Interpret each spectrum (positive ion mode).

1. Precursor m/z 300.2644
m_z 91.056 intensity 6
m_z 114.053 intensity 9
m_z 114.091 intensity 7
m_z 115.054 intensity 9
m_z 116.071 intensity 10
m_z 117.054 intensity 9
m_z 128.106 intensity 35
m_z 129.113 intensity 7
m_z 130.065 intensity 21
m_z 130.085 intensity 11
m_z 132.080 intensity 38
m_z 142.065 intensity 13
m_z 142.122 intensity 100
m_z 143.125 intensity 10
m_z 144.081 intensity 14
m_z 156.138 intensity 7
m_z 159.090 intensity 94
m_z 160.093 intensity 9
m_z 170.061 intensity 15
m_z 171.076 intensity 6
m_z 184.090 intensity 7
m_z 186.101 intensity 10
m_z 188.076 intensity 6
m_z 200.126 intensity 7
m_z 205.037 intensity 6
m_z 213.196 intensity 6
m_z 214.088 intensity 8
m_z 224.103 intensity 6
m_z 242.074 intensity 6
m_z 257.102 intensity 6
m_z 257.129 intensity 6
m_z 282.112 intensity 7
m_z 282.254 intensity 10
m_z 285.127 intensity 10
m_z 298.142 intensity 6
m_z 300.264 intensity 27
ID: Ranked ion formulas (unconfirmed): C16H34N3O2+, score 0.84. The first would be C16H33N3O2 as [M+H]+. Under C16H34N3O2+: peaks explained: 282.254 C16H32N3O+, 213.196 C12H25N2O+, 156.138 C9H18NO+, 144.081 C10H10N+, 142.122 C8H16NO+, 132.080 C9H10N+, 130.085 C6H12NO2+, 130.065 C9H8N+, 128.106 C7H14NO+, 116.071 C5H10NO2+, 115.054 C9H7+, 114.091 C6H12NO+. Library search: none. Retention 196 s.

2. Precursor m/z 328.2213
m_z 109.051 intensity 6
m_z 119.047 intensity 22 id C6H5N3+•
m_z 120.080 intensity 18 id C8H10N+
m_z 131.043 intensity 8
m_z 134.097 intensity 8
m_z 136.076 intensity 100 id C8H10NO+ (loss of C8H20N2O3)
m_z 137.077 intensity 14
m_z 137.107 intensity 7 id C8H13N2+ (loss of C8H17NO4)
m_z 139.081 intensity 7
m_z 147.078 intensity 6
m_z 148.111 intensity 6 id C10H14N+ (loss of C6H16N2O4)
m_z 149.109 intensity 8
m_z 158.097 intensity 7 id C11H12N+ (loss of C5H18N2O4)
m_z 163.087 intensity 8
m_z 172.096 intensity 6 id C8H14NO3+ (loss of C8H16N2O)
m_z 178.125 intensity 7
m_z 181.109 intensity 6
m_z 185.164 intensity 14 id C10H21N2O+ (loss of C6H9NO3)
m_z 195.110 intensity 6 id C10H15N2O2+ (loss of C6H15NO2)
m_z 198.084 intensity 8
m_z 212.105 intensity 6
m_z 215.055 intensity 6
m_z 215.138 intensity 21 id C10H19N2O3+ (loss of C6H11NO)
m_z 226.091 intensity 7
m_z 231.110 intensity 7
m_z 239.113 intensity 9
m_z 252.101 intensity 6
m_z 255.114 intensity 7
m_z 265.118 intensity 6
m_z 282.108 intensity 8
m_z 282.140 intensity 8
m_z 284.130 intensity 7
m_z 286.085 intensity 6
m_z 312.126 intensity 13
m_z 326.101 intensity 9
m_z 326.129 intensity 6
ID: Ion C16H30N3O4+, likely [M+H]+ of C16H29N3O4; structure open. A better scan would help confirm this. Retention 181 s.
Ranked candidates for C16H29N3O4 [M+H]+: 35% Ile-Pro-Val, CCC(C)C(N)C(=O)N1CCCC1C(=O)NC(C(=O)O)C(C)C; 4% Leu-Pro-Val, CC(C)CC(N)C(=O)N1CCCC1C(=O)NC(C(=O)O)C(C)C; 61% something else

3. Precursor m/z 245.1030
m_z 103.052 intensity 10
m_z 120.080 intensity 9 id C8H10N+ (loss of C4H3N3O2)
m_z 130.065 intensity 12 id C9H8N+ (loss of C3H5N3O2)
m_z 132.069 intensity 11
m_z 144.066 intensity 9
m_z 145.074 intensity 10 id C9H9N2+ (loss of C3H4N2O2)
m_z 146.082 intensity 9
m_z 155.059 intensity 21 id C10H7N2+ (loss of C2H6N2O2)
m_z 157.072 intensity 64
m_z 160.070 intensity 10
m_z 163.086 intensity 11 id C9H11N2O+ (loss of C3H2N2O)
m_z 172.083 intensity 18
m_z 173.067 intensity 14
m_z 173.097 intensity 11
m_z 175.085 intensity 18 id C10H11N2O+ (loss of C2H2N2O)
m_z 180.976 intensity 8
m_z 184.085 intensity 99 id C11H10N3+ (loss of CH3NO2)
m_z 185.088 intensity 33
m_z 190.097 intensity 9 id C10H12N3O+ (loss of C2HNO)
m_z 191.079 intensity 9
m_z 192.042 intensity 8
m_z 198.055 intensity 16
m_z 200.067 intensity 13
m_z 202.097 intensity 84 id C11H12N3O+ (loss of HNCO)
m_z 203.072 intensity 10
m_z 203.099 intensity 14
m_z 203.127 intensity 8
m_z 210.062 intensity 10
m_z 214.083 intensity 13 id C11H10N4O+•
m_z 215.092 intensity 9 id C11H11N4O+ (loss of CH2O)
m_z 217.107 intensity 24 id C11H13N4O+ (loss of CO)
m_z 218.109 intensity 14
m_z 227.091 intensity 11 id C12H11N4O+ (loss of H2O)
m_z 228.101 intensity 10
m_z 229.040 intensity 10
m_z 245.104 intensity 100 id precursor
ID: Tentative composition C12H13N4O2+. Retention 191 s.
Ranked candidates for C12H12N4O2 [M+H]+: 8% (5-amino-4-phenylpyrimidin-2-yl)methyl carbamate, NC(=O)OCc1ncc(N)c(-c2ccccc2)n1; 6% N-carbamoyl-2-(4-iminoquinolin-1-yl)acetamide, N=c1ccn(CC(=O)NC(N)=O)c2ccccc12; 86% something else

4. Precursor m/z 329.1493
m_z 95.087 intensity 6
m_z 103.052 intensity 6
m_z 112.114 intensity 5
m_z 119.049 intensity 14 id C8H7O+
m_z 131.090 intensity 5
m_z 136.075 intensity 100 id C8H10NO+ (loss of C10H11NO3)
m_z 137.080 intensity 11
m_z 146.058 intensity 6 id C9H8NO+ (loss of C9H13NO3)
m_z 147.113 intensity 5
m_z 169.130 intensity 7
m_z 170.125 intensity 5
m_z 173.056 intensity 5 id C6H9N2O4+ (loss of C12H12)
m_z 173.079 intensity 4
m_z 185.164 intensity 11
m_z 188.073 intensity 4
m_z 197.107 intensity 4 id C13H13N2+ (loss of C5H8O4)
m_z 206.123 intensity 4
m_z 210.133 intensity 4
m_z 214.092 intensity 5
m_z 215.137 intensity 10
m_z 218.086 intensity 5
m_z 221.094 intensity 4 id C16H13O+ (loss of C2H8N2O3)
m_z 229.078 intensity 4
m_z 241.076 intensity 4 id C17H9N2+ (loss of CH12O4)
m_z 267.120 intensity 4
m_z 283.145 intensity 6 id C17H19N2O2+ (loss of CH2O2)
m_z 284.107 intensity 5
m_z 284.134 intensity 6
m_z 301.135 intensity 4
m_z 313.114 intensity 4
m_z 327.131 intensity 5
m_z 327.155 intensity 6
m_z 329.152 intensity 7
ID: [M+H]+ of C18H20N2O4; a weak lead is Tyr-Phe, NC(Cc1ccc(O)cc1)C(=O)NC(Cc1ccccc1)C(=O)O or something close to it. Retention 182 s.
Ranked candidates for C18H20N2O4 [M+H]+: 10% Tyr-Phe, NC(Cc1ccc(O)cc1)C(=O)NC(Cc1ccccc1)C(=O)O; 90% something else

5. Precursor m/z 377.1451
m_z 120.081 intensity 15 id C8H10N+
m_z 121.085 intensity 12 id C5H13O3+
m_z 122.091 intensity 5
m_z 130.066 intensity 6 id C9H8N+
m_z 136.077 intensity 10
m_z 148.073 intensity 8
m_z 153.055 intensity 6 id C8H9O3+
m_z 157.075 intensity 6 id C10H9N2+
m_z 159.091 intensity 8 id C10H11N2+
m_z 172.086 intensity 19 id C10H10N3+
m_z 175.085 intensity 6 id C10H11N2O+
m_z 176.067 intensity 7
m_z 191.115 intensity 6
m_z 193.133 intensity 5 id C11H17N2O+ (loss of C6H4N2O5)
m_z 197.083 intensity 5
m_z 198.064 intensity 8 id C11H8N3O+ (loss of C6H13NO5)
m_z 199.075 intensity 6 id C13H11O2+ (loss of C4H10N4O4)
m_z 203.081 intensity 7 id C11H11N2O2+ (loss of C6H10N2O4)
m_z 214.062 intensity 5
m_z 216.076 intensity 16 id C11H10N3O2+ (loss of C6H11NO4)
m_z 228.098 intensity 5
m_z 230.115 intensity 6
m_z 233.163 intensity 42 id C14H21N2O+ (loss of C3N2O5)
m_z 234.124 intensity 5
m_z 234.167 intensity 10
m_z 235.107 intensity 12 id C12H15N2O3+ (loss of C5H6N2O3)
m_z 237.109 intensity 5
m_z 243.087 intensity 100 id C12H11N4O2+ (loss of C5H10O4)
m_z 244.090 intensity 16
m_z 261.149 intensity 6
m_z 315.141 intensity 5
m_z 359.137 intensity 10
m_z 360.149 intensity 7
m_z 375.167 intensity 9
m_z 375.200 intensity 6
m_z 377.143 intensity 39 id precursor
ID: Tentatively Riboflavin, Cc1cc2nc3c(=O)[nH]c(=O)nc-3n(CC(O)C(O)C(O)CO)c2cc1C (C17H20N4O6, [M+H]+). Likely class: Pteridines and derivatives. Retention 195 s.
Ranked candidates for C17H20N4O6 [M+H]+: 66% Riboflavin, Cc1cc2nc3c(=O)[nH]c(=O)nc-3n(CC(O)C(O)C(O)CO)c2cc1C; 6% Cc1cc2nc3[nH]c(=O)n(CC(O)C(O)C(O)CO)c(=O)c3nc2cc1C; 5% Cc1cc2nc(-c3nnco3)c(=O)n(CC(O)C(O)C(O)CO)c2cc1C; 4% Cc1cc2nc3c(=O)[nH]c(=O)[nH]c3nc2cc1CCC(O)C(O)C(O)CO; 19% something else

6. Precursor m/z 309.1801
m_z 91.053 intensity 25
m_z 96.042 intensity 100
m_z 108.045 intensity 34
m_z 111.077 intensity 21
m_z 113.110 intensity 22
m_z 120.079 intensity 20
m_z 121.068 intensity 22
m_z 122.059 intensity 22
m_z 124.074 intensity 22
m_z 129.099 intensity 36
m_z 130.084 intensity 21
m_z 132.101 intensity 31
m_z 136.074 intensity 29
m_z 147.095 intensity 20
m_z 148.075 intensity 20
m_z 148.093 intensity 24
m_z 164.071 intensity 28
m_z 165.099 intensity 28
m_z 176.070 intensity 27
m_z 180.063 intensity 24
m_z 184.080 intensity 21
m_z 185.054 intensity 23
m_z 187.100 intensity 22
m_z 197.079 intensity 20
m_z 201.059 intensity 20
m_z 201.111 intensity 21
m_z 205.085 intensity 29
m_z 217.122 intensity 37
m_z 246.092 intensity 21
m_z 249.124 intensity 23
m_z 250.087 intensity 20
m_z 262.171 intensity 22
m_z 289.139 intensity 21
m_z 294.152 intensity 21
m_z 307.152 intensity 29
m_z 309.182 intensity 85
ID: Small ions: 108.045 C6H6NO+, 91.053 C7H7+. Often a marker: 91.053 (benzyl or tropylium); isomers are possible. No formula scored well. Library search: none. Retention 206 s.

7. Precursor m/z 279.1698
m_z 103.054 intensity 19 id C8H7+ (loss of C7H16N2O3)
m_z 120.081 intensity 100 id C8H10N+ (loss of C7H13NO3)
m_z 121.084 intensity 11
ID: [M+H]+ of C15H22N2O3; a weak lead is 2-[[(2S)-2-amino-3-phenylpropanoyl]amino]hexanoic acid, CCCCC(NC(=O)C(N)Cc1ccccc1)C(=O)O or something close to it. Likely class: Carboxylic acids and derivatives. Retention 183 s.

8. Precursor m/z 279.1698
m_z 103.054 intensity 21 id C8H7+ (loss of C7H16N2O3)
m_z 120.080 intensity 100 id C8H10N+ (loss of C7H13NO3)
m_z 121.084 intensity 12
m_z 149.021 intensity 5
ID: Ion C15H23N2O3+, likely [M+H]+ of C15H22N2O3; structure open. Likely class: Carboxylic acids and derivatives. A better scan would help confirm this. Retention 182 s.

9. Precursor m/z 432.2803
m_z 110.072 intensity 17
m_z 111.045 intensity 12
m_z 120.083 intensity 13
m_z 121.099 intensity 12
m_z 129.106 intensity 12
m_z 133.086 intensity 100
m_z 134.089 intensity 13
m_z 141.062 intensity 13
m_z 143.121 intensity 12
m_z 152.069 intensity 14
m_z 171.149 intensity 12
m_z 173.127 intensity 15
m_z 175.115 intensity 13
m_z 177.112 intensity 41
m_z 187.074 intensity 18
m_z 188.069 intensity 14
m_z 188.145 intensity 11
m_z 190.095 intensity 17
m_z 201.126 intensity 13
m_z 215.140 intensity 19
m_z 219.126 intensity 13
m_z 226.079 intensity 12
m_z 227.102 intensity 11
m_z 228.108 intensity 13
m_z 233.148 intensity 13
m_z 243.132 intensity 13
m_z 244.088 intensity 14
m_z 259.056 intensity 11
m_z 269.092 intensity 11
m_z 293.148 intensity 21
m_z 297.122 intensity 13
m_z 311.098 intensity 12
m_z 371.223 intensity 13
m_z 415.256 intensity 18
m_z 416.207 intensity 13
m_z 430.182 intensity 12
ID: Ion formula C18H42NO10+; adduct and structure open. A better scan would help confirm this. Retention 203 s.

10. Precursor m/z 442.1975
m_z 116.073 intensity 12
m_z 119.072 intensity 37 id C8H9N+•
m_z 124.075 intensity 10 id C7H10NO+
m_z 136.075 intensity 17 id C8H10NO+
m_z 139.039 intensity 11 id C7H7O3+
m_z 176.065 intensity 17 id C5H10N3O4+
m_z 182.075 intensity 9 id C4H12N3O5+
m_z 203.096 intensity 10
m_z 203.118 intensity 11
m_z 216.102 intensity 12 id C13H14NO2+
m_z 217.113 intensity 13
m_z 226.081 intensity 12 id C9H12N3O4+
m_z 229.043 intensity 11 id C8H9N2O6+
m_z 231.121 intensity 14 id C11H19O5+
m_z 237.092 intensity 10
m_z 252.101 intensity 16 id C16H14NO2+ (loss of C7H14N2O4)
m_z 254.117 intensity 49 id C16H16NO2+ (loss of C7H12N2O4)
m_z 255.126 intensity 10 id C16H17NO2+•
m_z 265.126 intensity 10
m_z 268.126 intensity 11 id C12H18N3O4+ (loss of C11H10O2)
m_z 269.128 intensity 67 id C16H17N2O2+ (loss of C7H11NO4)
m_z 270.130 intensity 19
m_z 279.057 intensity 11
m_z 280.100 intensity 11 id C20H12N2+•
m_z 298.106 intensity 28 id C17H16NO4+ (loss of C6H12N2O2)
m_z 315.134 intensity 100 id C17H19N2O4+ (loss of C6H9NO2)
m_z 369.180 intensity 32 id C21H25N2O4+ (loss of C2H3NO2)
m_z 370.183 intensity 12
m_z 371.184 intensity 12 id C22H27O5+ (loss of CHN3O)
m_z 379.163 intensity 15 id C22H23N2O4+ (loss of CH5NO2)
m_z 380.157 intensity 12 id C21H22N3O4+ (loss of C2H6O2)
m_z 397.176 intensity 11 id C22H25N2O5+ (loss of CH3NO)
m_z 399.233 intensity 12
m_z 414.201 intensity 24 id C22H28N3O5+ (loss of CO)
m_z 440.171 intensity 12
m_z 440.208 intensity 22
ID: Ion C23H28N3O6+, likely [M+H]+ of C23H27N3O6; structure open. Likely class: Carboxylic acids and derivatives. A better scan would help confirm this. Retention 174 s.
Ranked candidates for C23H27N3O6 [M+H]+: 14% CC(C)C1NC(=O)C(N)Cc2ccc(O)c(c2)Oc2ccc(cc2)CC(C(=O)O)NC1=O (in silico); 86% something else

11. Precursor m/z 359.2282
m_z 98.022 intensity 19
m_z 115.052 intensity 17
m_z 120.079 intensity 23 id C8H10N+
m_z 130.063 intensity 14
m_z 132.101 intensity 15 id C6H14NO2+
m_z 133.059 intensity 15
m_z 134.058 intensity 18
m_z 137.062 intensity 15
m_z 138.092 intensity 27
m_z 141.101 intensity 66 id C7H13N2O+
m_z 150.065 intensity 23 id C7H8N3O+
m_z 155.117 intensity 86 id C8H15N2O+
m_z 156.102 intensity 38
m_z 164.100 intensity 16
m_z 166.088 intensity 42
m_z 178.122 intensity 14 id C11H16NO+ (loss of C5H15N3O4)
m_z 182.093 intensity 13 id C10H14O3+•
m_z 182.151 intensity 18
m_z 183.111 intensity 67 id C9H15N2O2+ (loss of C7H16N2O3)
m_z 200.138 intensity 100 id C9H18N3O2+ (loss of C7H13NO3)
m_z 201.123 intensity 77 id C9H17N2O3+ (loss of C7H14N2O2)
m_z 208.097 intensity 23
m_z 219.148 intensity 14 id C13H19N2O+ (loss of C3H12N2O4)
m_z 227.113 intensity 15 id C9H15N4O3+ (loss of C7H16O2)
m_z 242.122 intensity 13
m_z 243.077 intensity 15
m_z 255.171 intensity 19 id C13H23N2O3+ (loss of C3H8N2O2)
m_z 270.183 intensity 13
m_z 279.169 intensity 14 id C15H23N2O3+ (loss of CH8N2O2)
m_z 281.044 intensity 15
m_z 283.163 intensity 13 id C14H23N2O4+ (loss of C2H8N2O)
m_z 299.053 intensity 43
m_z 299.127 intensity 20
m_z 314.137 intensity 13
m_z 325.182 intensity 14
m_z 357.180 intensity 16
ID: [M+H]+ of C16H30N4O5; a weak lead is Asn-Ile-Leu, CCC(C)C(NC(=O)C(N)CC(N)=O)C(=O)NC(CC(C)C)C(=O)O or something close to it. A better scan would help confirm this. Retention 203 s.

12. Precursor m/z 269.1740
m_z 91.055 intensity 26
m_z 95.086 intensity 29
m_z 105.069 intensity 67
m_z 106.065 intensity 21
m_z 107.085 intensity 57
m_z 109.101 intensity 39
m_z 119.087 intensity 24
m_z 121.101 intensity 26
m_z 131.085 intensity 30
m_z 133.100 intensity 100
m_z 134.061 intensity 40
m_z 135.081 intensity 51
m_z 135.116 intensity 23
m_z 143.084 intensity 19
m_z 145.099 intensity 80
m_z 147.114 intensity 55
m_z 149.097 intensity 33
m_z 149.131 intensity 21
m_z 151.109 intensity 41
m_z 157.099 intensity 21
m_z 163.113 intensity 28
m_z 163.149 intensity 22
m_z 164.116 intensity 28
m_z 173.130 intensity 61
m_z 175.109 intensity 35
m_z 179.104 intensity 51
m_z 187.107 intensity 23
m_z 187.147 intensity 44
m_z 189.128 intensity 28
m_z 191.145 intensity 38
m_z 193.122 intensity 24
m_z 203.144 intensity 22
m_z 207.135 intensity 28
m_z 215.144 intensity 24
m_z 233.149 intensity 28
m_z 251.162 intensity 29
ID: Ion C15H25O4+, likely [M+H]+ of C15H24O4; structure open. Retention 176 s.

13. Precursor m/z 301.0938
m_z 107.072 intensity 17 id C7H9N+•
m_z 107.087 intensity 21
m_z 120.081 intensity 38 id C8H10N+ (loss of C6H3N3O4)
m_z 129.068 intensity 17 id C10H9+ (loss of C4H4N4O4)
m_z 130.062 intensity 21
m_z 140.063 intensity 17
m_z 145.062 intensity 17 id C8H7N3+•
m_z 145.099 intensity 19
m_z 146.090 intensity 17
m_z 155.079 intensity 17
m_z 157.073 intensity 19
m_z 159.092 intensity 97 id C10H11N2+ (loss of C4H2N2O4)
m_z 160.095 intensity 27
m_z 164.073 intensity 20
m_z 182.063 intensity 19
m_z 184.086 intensity 75 id C11H10N3+ (loss of C3H3NO4)
m_z 185.082 intensity 32 id C10H9N4+ (loss of C4H4O4)
m_z 186.102 intensity 100 id C11H12N3+ (loss of C3HNO4)
m_z 187.078 intensity 17
m_z 187.105 intensity 23
m_z 198.055 intensity 22 id C12H8NO2+ (loss of C2H5N3O2)
m_z 198.090 intensity 21 id C13H12NO+ (loss of CHN3O3)
m_z 210.093 intensity 17
m_z 211.077 intensity 20
m_z 213.083 intensity 17
m_z 214.097 intensity 40 id C12H12N3O+ (loss of C2HNO3)
m_z 217.094 intensity 18
m_z 218.082 intensity 17
m_z 228.052 intensity 19 id C12H8N2O3+•
m_z 228.136 intensity 17
m_z 229.068 intensity 30
m_z 230.090 intensity 21 id C12H12N3O2+ (loss of C2HNO2)
m_z 240.096 intensity 31
m_z 257.100 intensity 51 id C13H13N4O2+ (loss of CO2)
m_z 258.094 intensity 42
m_z 301.092 intensity 41 id precursor
ID: Likely 2-(7,8-dimethyl-2,4-dioxobenzo[g]pteridin-10-yl)acetic acid, Cc1cc2nc3c(=O)[nH]c(=O)nc-3n(CC(=O)O)c2cc1C (C14H12N4O4, [M+H]+). Retention 187 s.
Ranked candidates for C14H12N4O4 [M+H]+: 70% 2-(7,8-dimethyl-2,4-dioxobenzo[g]pteridin-10-yl)acetic acid, Cc1cc2nc3c(=O)[nH]c(=O)nc-3n(CC(=O)O)c2cc1C; 30% something else

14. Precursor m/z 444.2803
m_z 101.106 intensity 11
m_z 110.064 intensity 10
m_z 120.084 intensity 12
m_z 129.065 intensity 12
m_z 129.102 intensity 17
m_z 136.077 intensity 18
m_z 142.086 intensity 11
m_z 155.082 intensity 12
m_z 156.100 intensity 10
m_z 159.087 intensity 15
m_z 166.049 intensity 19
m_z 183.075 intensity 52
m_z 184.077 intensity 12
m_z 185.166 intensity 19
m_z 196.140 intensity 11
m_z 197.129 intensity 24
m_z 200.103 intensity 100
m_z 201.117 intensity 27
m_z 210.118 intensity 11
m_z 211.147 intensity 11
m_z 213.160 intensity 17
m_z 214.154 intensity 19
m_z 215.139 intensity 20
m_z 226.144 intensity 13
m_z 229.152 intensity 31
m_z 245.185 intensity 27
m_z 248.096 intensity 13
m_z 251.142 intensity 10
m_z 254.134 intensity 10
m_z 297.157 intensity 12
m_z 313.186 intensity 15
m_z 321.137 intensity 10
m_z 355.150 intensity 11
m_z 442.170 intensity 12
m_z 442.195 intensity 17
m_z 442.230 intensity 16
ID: Small ions: 129.102 C6H13N2O+, 129.065 C5H9N2O2+, 101.106 C5H13N2+. No formula scored well. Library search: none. Retention 197 s.

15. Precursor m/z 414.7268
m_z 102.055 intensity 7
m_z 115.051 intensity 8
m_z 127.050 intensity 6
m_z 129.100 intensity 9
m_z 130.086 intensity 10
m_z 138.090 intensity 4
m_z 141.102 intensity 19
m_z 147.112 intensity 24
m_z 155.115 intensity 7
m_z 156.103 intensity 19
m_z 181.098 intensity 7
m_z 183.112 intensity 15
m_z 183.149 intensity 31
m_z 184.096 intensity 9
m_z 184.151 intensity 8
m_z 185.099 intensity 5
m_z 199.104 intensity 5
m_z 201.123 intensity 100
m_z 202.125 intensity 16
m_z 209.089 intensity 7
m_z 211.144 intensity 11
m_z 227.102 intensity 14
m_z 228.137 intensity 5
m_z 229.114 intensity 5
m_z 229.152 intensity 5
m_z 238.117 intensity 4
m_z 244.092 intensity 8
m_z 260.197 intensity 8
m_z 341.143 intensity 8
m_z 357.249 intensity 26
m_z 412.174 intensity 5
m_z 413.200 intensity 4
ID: Small ions: 147.112 C6H15N2O2+, 141.102 C7H13N2O+, 130.086 C6H12NO2+, 102.055 C4H8NO2+. No formula scored well. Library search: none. Retention 180 s.

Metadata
Listed for the study as a whole: Homo sapiens, Rattus norvegicus
Mass spectrometer: maXis
Preparation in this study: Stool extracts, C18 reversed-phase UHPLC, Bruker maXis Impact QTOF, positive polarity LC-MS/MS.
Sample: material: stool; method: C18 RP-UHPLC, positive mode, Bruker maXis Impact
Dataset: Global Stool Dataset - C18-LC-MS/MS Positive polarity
